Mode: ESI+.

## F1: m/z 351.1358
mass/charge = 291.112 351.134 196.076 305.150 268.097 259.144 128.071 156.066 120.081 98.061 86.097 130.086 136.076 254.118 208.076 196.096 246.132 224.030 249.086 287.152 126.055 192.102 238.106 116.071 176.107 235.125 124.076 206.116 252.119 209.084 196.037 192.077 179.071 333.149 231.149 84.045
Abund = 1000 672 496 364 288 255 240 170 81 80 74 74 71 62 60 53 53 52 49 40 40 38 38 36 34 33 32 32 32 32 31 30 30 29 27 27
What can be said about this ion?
C20H19N2O4+; most likely C20H18N2O4 as [M+H]+. No structure assigned. A better scan would help confirm this. RT 4.4 min.
Peak formulas, by exact mass: 98.061: C5H8NO+ | 120.081: C8H10N+ | 126.055: C6H8NO2+ | 128.071: C6H10NO2+ | 130.086: C6H12NO2+ | 136.076: C8H10NO+ | 156.066: C7H10NO3+ (loss of C13H9NO) | 196.076: C13H10NO+ (loss of C7H9NO3) | 196.096: C10H14NO3+ (loss of C10H5NO) | 208.076: C14H10NO+ (loss of C6H9NO3) | 249.086: C12H13N2O4+ (loss of C8H6) | 254.118: C16H16NO2+ (loss of C4H3NO2) | 268.097: C16H14NO3+ (loss of C4H5NO) | 291.112: C18H15N2O2+ (loss of C2H4O2) | 351.134: C20H19N2O4+ precursor

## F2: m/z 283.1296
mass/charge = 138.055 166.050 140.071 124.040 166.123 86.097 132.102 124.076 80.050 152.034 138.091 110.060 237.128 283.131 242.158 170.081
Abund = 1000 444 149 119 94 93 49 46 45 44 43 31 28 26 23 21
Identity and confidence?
C13H19N2O5+; most likely C13H18N2O5 as [M+H]+. No structure assigned. Class: Carboxylic acids and derivatives. RT 4.4 min.
Peak formulas, by exact mass: 80.050: C5H6N+ | 86.097: C5H12N+ (loss of C8H7NO5) | 124.040: C6H6NO2+ (loss of C7H13NO3) | 124.076: C7H10NO+ (loss of C6H9NO4) | 132.102: C6H14NO2+ (loss of C7H5NO3) | 138.055: C7H8NO2+ (loss of C6H11NO3) | 138.091: C8H12NO+ (loss of C5H7NO4) | 140.071: C7H10NO2+ (loss of C6H9NO3) | 152.034: C7H6NO3+ (loss of C6H13NO2) | 166.050: C8H8NO3+ (loss of C5H11NO2) | 166.123: C10H16NO+ (loss of C3H3NO4) | 283.131: C13H19N2O5+ precursor

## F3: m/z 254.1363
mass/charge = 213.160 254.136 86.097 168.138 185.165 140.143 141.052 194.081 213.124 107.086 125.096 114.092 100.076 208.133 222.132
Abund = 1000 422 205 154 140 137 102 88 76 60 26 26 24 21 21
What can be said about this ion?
Best ion formula, uncertain: C11H21NNaO4+. Much of the strong signal is not assigned to this ion. RT 4.4 min.

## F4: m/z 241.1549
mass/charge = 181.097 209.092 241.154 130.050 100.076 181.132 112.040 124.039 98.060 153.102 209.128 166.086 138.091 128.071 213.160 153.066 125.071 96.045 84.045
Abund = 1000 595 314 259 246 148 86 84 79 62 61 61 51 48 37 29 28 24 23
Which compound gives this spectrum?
C12H21N2O3+; most likely C12H20N2O3 as [M+H]+. No structure assigned. Class: Carboxylic acids and derivatives. A better scan would help confirm this. RT 4.4 min.
Chance of each structure for C12H20N2O3 [M+H]+: Gallaecimonamide B, COC12CCCN1C(=O)C(CC(C)C)NC2=O, p=19% | Methylcordysinin A, COC1CCC2C(=O)NC(CC(C)C)C(=O)N12, p=12% | not listed, p=69%
Peak formulas, by exact mass: 98.060: C5H8NO+ (loss of C7H13NO2) | 100.076: C5H10NO+ (loss of C7H11NO2) | 112.040: C5H6NO2+ (loss of C7H15NO) | 124.039: C6H6NO2+ (loss of C6H15NO) | 128.071: C6H10NO2+ (loss of C6H11NO) | 130.050: C5H8NO3+ (loss of C7H13N) | 138.091: C8H12NO+ (loss of C4H9NO2) | 153.102: C8H13N2O+ (loss of C4H8O2) | 166.086: C9H12NO2+ (loss of C3H9NO) | 181.097: C9H13N2O2+ (loss of C3H8O) | 209.128: C11H17N2O2+ (loss of CH4O) | 241.154: C12H21N2O3+ precursor

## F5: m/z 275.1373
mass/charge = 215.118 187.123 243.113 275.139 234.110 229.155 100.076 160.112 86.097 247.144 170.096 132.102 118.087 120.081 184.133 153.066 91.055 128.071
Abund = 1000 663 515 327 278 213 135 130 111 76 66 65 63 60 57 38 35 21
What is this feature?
Best ion formula, uncertain: C13H20N2NaO3+. This ion alone may not settle the call. RT 4.4 min.
Peak formulas, by exact mass: 86.097: C5H12N+ (loss of C8H8NNaO3) | 100.076: C5H10NO+ (loss of C8H10NNaO2) | 118.087: C5H12NO2+ (loss of C8H8NNaO) | 120.081: C8H10N+ (loss of C5H10NNaO3) | 132.102: C6H14NO2+ (loss of C7H6NNaO) | 160.112: C11H14N+ (loss of C2H6NNaO3) | 170.096: C12H12N+ (loss of CH8NNaO3) | 184.133: C10H18NO2+ (loss of C3H2NNaO) | 187.123: C12H15N2+ (loss of CH5NaO3) | 215.118: C13H15N2O+ (loss of H5NaO2) | 234.110: C11H17NNaO3+ (loss of C2H3N) | 275.139: C13H20N2NaO3+ precursor

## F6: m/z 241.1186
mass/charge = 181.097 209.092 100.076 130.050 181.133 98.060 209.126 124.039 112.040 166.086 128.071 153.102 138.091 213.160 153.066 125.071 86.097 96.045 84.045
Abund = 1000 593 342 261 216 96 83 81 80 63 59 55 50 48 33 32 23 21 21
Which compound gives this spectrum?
C11H17N2O4+; most likely C11H16N2O4 as [M+H]+. No structure assigned. RT 4.5 min.
Peak formulas, by exact mass: 98.060: C5H8NO+ (loss of C6H9NO3) | 100.076: C5H10NO+ (loss of C6H7NO3) | 112.040: C5H6NO2+ (loss of C6H11NO2) | 124.039: C6H6NO2+ (loss of C5H11NO2) | 128.071: C6H10NO2+ (loss of C5H7NO2) | 130.050: C5H8NO3+ (loss of C6H9NO) | 138.091: C8H12NO+ (loss of C3H5NO3) | 153.102: C8H13N2O+ (loss of C3H4O3) | 166.086: C9H12NO2+ (loss of C2H5NO2) | 181.097: C9H13N2O2+ (loss of C2H4O2) | 209.092: C10H13N2O3+ (loss of CH4O)

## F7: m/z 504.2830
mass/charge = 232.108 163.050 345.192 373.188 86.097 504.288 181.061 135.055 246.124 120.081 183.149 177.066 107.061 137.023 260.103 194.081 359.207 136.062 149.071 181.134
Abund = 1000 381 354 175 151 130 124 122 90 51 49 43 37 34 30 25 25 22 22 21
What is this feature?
By mass alone: 120.081 C8H10N+, 86.097 C5H12N+. No formula scored well. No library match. RT 4.5 min.

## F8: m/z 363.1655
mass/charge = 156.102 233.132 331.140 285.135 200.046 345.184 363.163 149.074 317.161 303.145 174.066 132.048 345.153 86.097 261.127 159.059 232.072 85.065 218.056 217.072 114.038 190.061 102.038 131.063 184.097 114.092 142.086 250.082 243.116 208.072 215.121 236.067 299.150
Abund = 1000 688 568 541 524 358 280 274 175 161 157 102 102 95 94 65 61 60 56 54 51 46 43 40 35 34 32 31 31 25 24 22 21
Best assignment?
Mass differences fit CH4O to 331.140, CH2O2 to 317.161, C2H4O2 to 303.145. By mass alone: 156.102 C8H14NO2+, 86.097 C5H12N+, 85.065 C5H9O+. No formula scored well. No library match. RT 4.5 min.

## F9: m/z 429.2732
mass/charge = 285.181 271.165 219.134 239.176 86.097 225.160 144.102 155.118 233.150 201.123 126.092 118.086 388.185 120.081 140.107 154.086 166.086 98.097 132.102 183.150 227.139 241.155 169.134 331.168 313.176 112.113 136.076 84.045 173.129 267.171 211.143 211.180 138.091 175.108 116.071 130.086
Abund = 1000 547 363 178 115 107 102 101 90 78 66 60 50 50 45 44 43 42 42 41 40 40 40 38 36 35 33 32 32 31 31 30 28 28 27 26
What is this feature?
By mass alone: 155.118 C8H15N2O+, 144.102 C7H14NO2+, 126.092 C7H12NO+, 118.086 C5H12NO2+, 86.097 C5H12N+. No formula scored well. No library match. RT 4.5 min.

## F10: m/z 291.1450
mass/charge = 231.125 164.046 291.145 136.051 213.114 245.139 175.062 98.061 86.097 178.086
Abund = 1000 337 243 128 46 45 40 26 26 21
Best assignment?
Best ion formula, uncertain: C14H19N4O3+. Class: Carboxylic acids and derivatives. RT 4.5 min.
Peak formulas, by exact mass: 136.051: C6H6N3O+ (loss of C8H13NO2) | 164.046: C7H6N3O2+ (loss of C7H13NO) | 175.062: C8H7N4O+ (loss of C6H12O2) | 213.114: C12H13N4+ (loss of C2H6O3) | 231.125: C12H15N4O+ (loss of C2H4O2) | 291.145: C14H19N4O3+ precursor

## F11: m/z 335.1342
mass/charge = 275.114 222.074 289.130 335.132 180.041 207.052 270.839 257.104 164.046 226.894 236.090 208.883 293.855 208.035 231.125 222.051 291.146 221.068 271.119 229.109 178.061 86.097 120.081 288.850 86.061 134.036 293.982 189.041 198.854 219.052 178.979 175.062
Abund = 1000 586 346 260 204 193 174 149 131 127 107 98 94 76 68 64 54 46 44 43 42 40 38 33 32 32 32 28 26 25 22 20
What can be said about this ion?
Mass differences fit CH2O2 to 289.130, C2H4O2 to 275.114. No formula scored well. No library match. RT 4.6 min.

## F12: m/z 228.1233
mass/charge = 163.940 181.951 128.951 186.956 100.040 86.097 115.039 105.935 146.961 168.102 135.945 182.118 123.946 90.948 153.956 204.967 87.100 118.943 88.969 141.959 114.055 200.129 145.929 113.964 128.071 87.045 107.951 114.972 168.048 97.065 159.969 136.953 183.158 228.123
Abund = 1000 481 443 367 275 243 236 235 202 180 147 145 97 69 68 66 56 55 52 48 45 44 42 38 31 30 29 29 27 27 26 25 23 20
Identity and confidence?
Best ion formula, uncertain: C11H18NO4+. Much of the strong signal is not assigned to this ion. RT 4.6 min.

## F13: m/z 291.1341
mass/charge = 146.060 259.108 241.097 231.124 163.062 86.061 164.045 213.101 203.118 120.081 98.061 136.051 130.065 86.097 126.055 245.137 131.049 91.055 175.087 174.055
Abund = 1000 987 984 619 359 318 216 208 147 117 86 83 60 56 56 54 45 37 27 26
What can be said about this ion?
C15H19N2O4+; most likely C15H18N2O4 as [M+H]+. No structure assigned. RT 4.6 min.
Peak formulas, by exact mass: 86.061: C4H8NO+ | 86.097: C5H12N+ | 98.061: C5H8NO+ (loss of C10H11NO3) | 120.081: C8H10N+ (loss of C7H9NO4) | 126.055: C6H8NO2+ (loss of C9H11NO2) | 130.065: C9H8N+ (loss of C6H11NO4) | 131.049: C9H7O+ (loss of C6H12N2O3) | 146.060: C9H8NO+ (loss of C6H11NO3) | 203.118: C12H15N2O+ (loss of C3H4O3) | 213.101: C10H15NO4+• | 241.097: C14H13N2O2+ (loss of CH6O2) | 259.108: C14H15N2O3+ (loss of CH4O)

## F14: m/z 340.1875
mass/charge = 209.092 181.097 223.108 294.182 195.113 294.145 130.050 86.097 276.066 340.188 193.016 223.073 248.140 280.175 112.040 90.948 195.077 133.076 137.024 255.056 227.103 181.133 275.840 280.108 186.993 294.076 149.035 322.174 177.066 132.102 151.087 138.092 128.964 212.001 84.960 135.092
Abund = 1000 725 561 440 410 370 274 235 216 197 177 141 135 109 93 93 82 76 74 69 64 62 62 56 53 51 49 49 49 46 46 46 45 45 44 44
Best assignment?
C16H26N3O5+; most likely C16H25N3O5 as [M+H]+. No structure assigned. Class: Carboxylic acids and derivatives. RT 4.7 min.
Peak formulas, by exact mass: 86.097: C5H12N+ | 112.040: C5H6NO2+ | 130.050: C5H8NO3+ | 132.102: C6H14NO2+ | 133.076: C8H9N2+ | 135.092: C8H11N2+ | 137.024: C7H5O3+ | 138.092: C8H12NO+ | 149.035: C7H5N2O2+ (loss of C9H21NO3) | 151.087: C8H11N2O+ (loss of C8H15NO4) | 177.066: C9H9N2O2+ (loss of C7H17NO3) | 181.097: C9H13N2O2+ (loss of C7H13NO3) | 181.133: C10H17N2O+ (loss of C6H9NO4) | 195.077: C9H11N2O3+ (loss of C7H15NO2) | 195.113: C10H15N2O2+ (loss of C6H11NO3) | 209.092: C10H13N2O3+ (loss of C6H13NO2) | 223.108: C11H15N2O3+ (loss of C5H11NO2) | 227.103: C10H15N2O4+ (loss of C6H11NO) | 248.140: C13H18N3O2+ (loss of C3H8O3) | 294.145: C14H20N3O4+ (loss of C2H6O) | 294.182: C15H24N3O3+ (loss of CH2O2) | 340.188: C16H26N3O5+ precursor

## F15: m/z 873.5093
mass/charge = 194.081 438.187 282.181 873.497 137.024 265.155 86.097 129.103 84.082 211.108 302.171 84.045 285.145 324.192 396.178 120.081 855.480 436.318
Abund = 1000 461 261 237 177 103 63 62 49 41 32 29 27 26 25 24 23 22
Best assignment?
By mass alone: 129.103 C6H13N2O+, 86.097 C5H12N+. No formula scored well. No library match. RT 4.7 min.

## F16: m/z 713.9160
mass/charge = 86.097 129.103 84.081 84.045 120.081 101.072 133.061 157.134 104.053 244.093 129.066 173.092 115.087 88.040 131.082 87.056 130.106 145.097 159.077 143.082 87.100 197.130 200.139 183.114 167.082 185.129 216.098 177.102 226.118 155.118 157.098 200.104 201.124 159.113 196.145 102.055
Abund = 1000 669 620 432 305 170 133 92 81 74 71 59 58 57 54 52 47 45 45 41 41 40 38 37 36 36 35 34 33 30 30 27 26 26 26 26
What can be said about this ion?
By mass alone: 173.092 C7H13N2O3+, 157.134 C8H17N2O+, 131.082 C5H11N2O2+, 129.103 C6H13N2O+, 129.066 C5H9N2O2+, 120.081 C8H10N+, 115.087 C5H11N2O+, 101.072 C4H9N2O+, 88.040 C3H6NO2+, 87.056 C3H7N2O+, 86.097 C5H12N+, 84.081 C5H10N+, 84.045 C4H6NO+. No formula scored well. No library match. RT 4.7 min.

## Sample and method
Sample origin: Alteromonas
Mass spectrometer: Q Exactive
Medium: iron-supplemented medium
Genotype: wild type
Extract: PPL SPE, acidified to pH 2
Method: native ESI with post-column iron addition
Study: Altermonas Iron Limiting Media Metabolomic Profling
